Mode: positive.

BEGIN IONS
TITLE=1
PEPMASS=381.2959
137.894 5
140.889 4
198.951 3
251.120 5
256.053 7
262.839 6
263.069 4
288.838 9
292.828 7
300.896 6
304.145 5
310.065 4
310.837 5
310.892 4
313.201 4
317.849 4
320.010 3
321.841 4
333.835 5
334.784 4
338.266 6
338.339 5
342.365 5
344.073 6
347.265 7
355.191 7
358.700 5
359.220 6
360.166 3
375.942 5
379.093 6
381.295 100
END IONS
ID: Ion formula C21H42NaO4+; adduct and structure open. This ion alone may not settle the call. RT = 626 s

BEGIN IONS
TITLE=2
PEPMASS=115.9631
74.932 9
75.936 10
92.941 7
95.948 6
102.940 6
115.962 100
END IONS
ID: Likely inorganic or metal-containing ion. A better scan would help confirm this. Confidence 0.74. RT = 652 s

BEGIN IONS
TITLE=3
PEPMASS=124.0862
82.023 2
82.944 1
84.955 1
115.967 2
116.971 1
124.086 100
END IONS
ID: Tentative composition C6H10N3+. RT = 609 s

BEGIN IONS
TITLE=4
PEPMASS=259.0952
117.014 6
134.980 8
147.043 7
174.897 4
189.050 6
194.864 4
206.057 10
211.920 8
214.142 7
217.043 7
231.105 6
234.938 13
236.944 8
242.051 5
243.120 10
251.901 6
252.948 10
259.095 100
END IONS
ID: Tentative composition C15H15O4+. A better scan would help confirm this. RT = 629 s

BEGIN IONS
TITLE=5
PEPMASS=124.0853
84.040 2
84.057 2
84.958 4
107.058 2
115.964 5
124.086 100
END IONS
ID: Tentative composition C6H10N3+. RT = 608 s

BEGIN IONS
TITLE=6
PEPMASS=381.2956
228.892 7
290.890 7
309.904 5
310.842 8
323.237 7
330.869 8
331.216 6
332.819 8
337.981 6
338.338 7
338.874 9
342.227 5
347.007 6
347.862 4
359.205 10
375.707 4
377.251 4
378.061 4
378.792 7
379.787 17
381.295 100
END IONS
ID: Tentative composition C21H42NaO4+. This ion alone may not settle the call. RT = 625 s

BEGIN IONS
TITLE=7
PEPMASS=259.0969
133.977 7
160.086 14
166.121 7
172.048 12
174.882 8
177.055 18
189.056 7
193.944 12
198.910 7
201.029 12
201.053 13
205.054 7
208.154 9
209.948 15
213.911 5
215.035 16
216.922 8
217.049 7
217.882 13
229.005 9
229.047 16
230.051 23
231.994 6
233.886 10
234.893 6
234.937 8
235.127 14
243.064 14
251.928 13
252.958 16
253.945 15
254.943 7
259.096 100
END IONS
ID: Tentative composition C15H15O4+. RT = 643 s

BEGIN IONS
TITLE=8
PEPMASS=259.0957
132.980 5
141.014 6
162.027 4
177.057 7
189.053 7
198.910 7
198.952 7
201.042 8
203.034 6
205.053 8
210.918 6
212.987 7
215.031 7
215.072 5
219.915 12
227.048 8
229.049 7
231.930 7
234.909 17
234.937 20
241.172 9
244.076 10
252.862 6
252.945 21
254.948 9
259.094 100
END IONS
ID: Ion formula C15H15O4+; adduct and structure open. A better scan would help confirm this. RT = 617 s

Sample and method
Organism: Citrus sinensis
MS platform: maXis 4G
Preparation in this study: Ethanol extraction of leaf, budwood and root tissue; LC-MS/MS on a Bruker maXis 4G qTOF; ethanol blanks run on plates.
Extract: ethanol
Strain: Parson Brown scion
Disease rating: 3.5
Health: Sick
Genotype: rootstock Sour Orange
Material: Roots
Setting: orchard grove
Project: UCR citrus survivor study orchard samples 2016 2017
